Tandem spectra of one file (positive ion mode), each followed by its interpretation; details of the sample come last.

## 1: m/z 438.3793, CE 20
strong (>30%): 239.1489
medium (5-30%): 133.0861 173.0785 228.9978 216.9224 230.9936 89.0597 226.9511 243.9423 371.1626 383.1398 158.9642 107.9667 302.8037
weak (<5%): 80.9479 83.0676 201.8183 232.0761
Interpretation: Tentative composition C23H52NO6+. Class: Organooxygen compounds.
Peak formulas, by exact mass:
  239.1489 C10H23O6+
Candidates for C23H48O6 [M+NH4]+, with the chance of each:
  2-[2-[2-[2-(2-tridecoxyethoxy)ethoxy]ethoxy]ethoxy]ethanol, CCCCCCCCCCCCCOCCOCCOCCOCCOCCO, p=0.06
  CCCCCCCCCC(CCC)OCCOCCOCCOCCOCCO, p=0.04
  not listed, p=0.90

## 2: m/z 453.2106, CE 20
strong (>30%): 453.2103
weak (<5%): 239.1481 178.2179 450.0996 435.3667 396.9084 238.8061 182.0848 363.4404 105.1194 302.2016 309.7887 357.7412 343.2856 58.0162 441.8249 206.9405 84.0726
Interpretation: The ion is C18H38KO10+. Another ion of the same compound would help confirm this.

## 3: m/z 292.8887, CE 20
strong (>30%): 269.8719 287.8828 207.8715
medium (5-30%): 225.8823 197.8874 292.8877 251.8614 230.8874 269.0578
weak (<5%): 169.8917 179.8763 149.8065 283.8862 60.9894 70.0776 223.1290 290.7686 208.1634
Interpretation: Reads as inorganic or metal-containing ion.

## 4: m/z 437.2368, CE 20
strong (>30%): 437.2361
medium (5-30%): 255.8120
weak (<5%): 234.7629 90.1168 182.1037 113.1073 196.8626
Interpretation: The ion is C18H38NaO10+. Another ion of the same compound would help confirm this.

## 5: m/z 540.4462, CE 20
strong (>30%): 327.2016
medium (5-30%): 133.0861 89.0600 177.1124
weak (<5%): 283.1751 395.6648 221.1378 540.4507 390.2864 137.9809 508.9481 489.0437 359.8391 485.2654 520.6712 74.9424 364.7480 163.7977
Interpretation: Tentatively CCCCCCCCCCCCCCOCCOCCOCCOCCOCCOCCOCCO or a related isomer (C28H58O8, [M+NH4]+).
Peak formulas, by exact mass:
  540.4507 C28H62NO8+ precursor
  327.2016 C14H31O8+
  283.1751 C12H27O7+
Candidates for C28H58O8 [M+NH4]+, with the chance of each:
  CCCCCCCCCCCCCCOCCOCCOCCOCCOCCOCCOCCO, p=0.56
  not listed, p=0.44

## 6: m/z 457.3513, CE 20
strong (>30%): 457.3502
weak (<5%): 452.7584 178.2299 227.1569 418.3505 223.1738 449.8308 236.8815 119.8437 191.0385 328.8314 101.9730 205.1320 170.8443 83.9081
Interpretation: Tentative composition C24H50NaO6+. Another ion of the same compound would help confirm this.

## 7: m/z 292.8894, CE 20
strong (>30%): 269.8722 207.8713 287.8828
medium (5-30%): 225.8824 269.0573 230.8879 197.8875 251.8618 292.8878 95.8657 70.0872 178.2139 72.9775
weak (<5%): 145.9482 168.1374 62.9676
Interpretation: Reads as inorganic or metal-containing ion.

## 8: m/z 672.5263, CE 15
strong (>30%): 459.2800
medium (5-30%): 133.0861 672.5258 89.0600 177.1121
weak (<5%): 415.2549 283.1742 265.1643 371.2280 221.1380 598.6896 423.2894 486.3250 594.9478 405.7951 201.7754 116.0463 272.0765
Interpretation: Tentative composition C34H74NO11+.
Peak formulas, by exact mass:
  672.5258 C34H74NO11+ precursor
  459.2800 C20H43O11+
  415.2549 C18H39O10+
  177.1121 C8H17O4+
  133.0861 C6H13O3+
  89.0600 C4H9O2+

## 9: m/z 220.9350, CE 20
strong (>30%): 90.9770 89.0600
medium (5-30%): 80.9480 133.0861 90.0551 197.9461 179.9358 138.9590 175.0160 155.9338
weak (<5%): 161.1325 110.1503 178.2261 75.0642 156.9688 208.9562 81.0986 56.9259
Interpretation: Reads as inorganic or metal-containing ion. A better scan would help confirm this.

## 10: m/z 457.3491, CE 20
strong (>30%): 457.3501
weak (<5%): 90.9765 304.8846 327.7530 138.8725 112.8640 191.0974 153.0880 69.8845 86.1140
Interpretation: Tentative composition C24H50NaO6+. Another ion of the same compound would help confirm this.

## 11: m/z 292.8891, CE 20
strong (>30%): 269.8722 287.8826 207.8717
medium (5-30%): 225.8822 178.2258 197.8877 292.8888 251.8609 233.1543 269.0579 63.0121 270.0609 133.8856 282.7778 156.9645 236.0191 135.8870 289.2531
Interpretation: Reads as inorganic or metal-containing ion.

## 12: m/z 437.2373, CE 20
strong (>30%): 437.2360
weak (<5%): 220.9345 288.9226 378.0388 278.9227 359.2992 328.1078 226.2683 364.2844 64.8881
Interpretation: The ion is C18H38NaO10+. Another ion of the same compound would help confirm this.

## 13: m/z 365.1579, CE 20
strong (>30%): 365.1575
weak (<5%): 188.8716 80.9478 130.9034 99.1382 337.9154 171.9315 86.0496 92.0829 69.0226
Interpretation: The ion is C14H30KO8+. Another ion of the same compound would help confirm this.

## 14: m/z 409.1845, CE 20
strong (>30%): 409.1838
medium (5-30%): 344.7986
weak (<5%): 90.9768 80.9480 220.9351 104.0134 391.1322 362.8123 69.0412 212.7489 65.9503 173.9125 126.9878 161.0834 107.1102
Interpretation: Tentative composition C16H34KO9+. Another ion of the same compound would help confirm this.

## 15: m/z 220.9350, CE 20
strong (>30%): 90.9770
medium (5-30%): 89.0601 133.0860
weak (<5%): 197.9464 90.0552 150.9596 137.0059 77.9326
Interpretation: Reads as inorganic or metal-containing ion. A better scan would help confirm this.

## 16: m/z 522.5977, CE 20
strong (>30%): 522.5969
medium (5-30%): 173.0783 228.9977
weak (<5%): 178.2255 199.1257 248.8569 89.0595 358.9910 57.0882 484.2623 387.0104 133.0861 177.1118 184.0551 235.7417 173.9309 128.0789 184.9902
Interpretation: Tentative composition C36H76N+.

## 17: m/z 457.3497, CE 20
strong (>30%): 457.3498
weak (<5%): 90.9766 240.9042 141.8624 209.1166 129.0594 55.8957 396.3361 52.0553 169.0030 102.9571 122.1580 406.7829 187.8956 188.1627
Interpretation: Tentative composition C24H50NaO6+. Another ion of the same compound would help confirm this.

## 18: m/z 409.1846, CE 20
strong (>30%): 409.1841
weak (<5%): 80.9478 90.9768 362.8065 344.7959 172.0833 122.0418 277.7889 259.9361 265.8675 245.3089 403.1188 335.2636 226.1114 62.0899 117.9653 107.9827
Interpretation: Tentative composition C16H34KO9+. Another ion of the same compound would help confirm this.

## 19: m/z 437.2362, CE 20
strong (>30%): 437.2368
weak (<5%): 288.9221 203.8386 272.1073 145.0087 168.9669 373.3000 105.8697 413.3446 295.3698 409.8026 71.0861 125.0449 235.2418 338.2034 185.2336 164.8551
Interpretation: The ion is C18H38NaO10+. Another ion of the same compound would help confirm this.

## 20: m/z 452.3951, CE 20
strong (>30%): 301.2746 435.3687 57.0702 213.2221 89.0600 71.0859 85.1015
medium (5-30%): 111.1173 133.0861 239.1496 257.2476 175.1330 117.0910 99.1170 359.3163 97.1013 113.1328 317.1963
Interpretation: Ion C24H54NO6+, likely [M+NH4]+ of C24H50O6; structure open. Class: Organooxygen compounds.
Peak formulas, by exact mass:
  435.3687 C24H51O6+ loss of NH3
  359.3163 C21H43O4+ loss of C3H11NO2
  239.1496 C10H23O6+
  213.2221 C14H29O+
  175.1330 C9H19O3+
  117.0910 C6H13O2+
  113.1328 C8H17+
  111.1173 C8H15+
  99.1170 C7H15+
  97.1013 C7H13+
  85.1015 C6H13+
  71.0859 C5H11+
  57.0702 C4H9+
Candidates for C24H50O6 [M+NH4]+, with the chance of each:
  CCCCCCCCCCCCCCOCCOCCOCCOCCOCCO, p=0.38
  not listed, p=0.62

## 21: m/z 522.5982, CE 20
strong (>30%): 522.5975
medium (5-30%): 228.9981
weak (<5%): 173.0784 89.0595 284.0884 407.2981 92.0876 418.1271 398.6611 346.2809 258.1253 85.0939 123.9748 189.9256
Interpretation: Tentative composition C36H76N+. A better scan would help confirm this.

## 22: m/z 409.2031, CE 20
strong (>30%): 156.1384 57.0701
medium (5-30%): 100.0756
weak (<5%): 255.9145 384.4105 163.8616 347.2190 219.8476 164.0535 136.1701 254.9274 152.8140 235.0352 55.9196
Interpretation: Tentatively S-(dibutylcarbamoyldisulfanyl) N,N-dibutylcarbamothioate, CCCCN(CCCC)C(=O)SSSC(=O)N(CCCC)CCCC (C18H36N2O2S3, [M+H]+).
Peak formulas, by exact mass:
  347.2190 C17H35N2OS2+ loss of CH2OS
  164.0535 C9H10NS+
  156.1384 C9H18NO+
  100.0756 C5H10NO+
  57.0701 C4H9+
Candidates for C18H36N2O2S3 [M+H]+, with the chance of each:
  S-(dibutylcarbamoyldisulfanyl) N,N-dibutylcarbamothioate, CCCCN(CCCC)C(=O)SSSC(=O)N(CCCC)CCCC, p=0.63
  not listed, p=0.37

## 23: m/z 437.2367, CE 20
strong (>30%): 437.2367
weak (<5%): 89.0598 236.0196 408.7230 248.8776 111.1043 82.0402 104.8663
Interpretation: The ion is C18H38NaO10+. Another ion of the same compound would help confirm this.

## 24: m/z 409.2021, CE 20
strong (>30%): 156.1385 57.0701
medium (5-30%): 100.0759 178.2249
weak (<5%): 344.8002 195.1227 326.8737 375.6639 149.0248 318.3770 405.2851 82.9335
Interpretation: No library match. Formula: undetermined. Fragments with one fitting formula: 156.1385 C9H18NO+, 100.0759 C5H10NO+, 57.0701 C4H9+.

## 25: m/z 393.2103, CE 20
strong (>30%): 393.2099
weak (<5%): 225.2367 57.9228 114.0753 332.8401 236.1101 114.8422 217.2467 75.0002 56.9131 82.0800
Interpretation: The ion is C16H34NaO9+. A better scan would help confirm this.

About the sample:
Species named by the depositors: Homo sapiens
Data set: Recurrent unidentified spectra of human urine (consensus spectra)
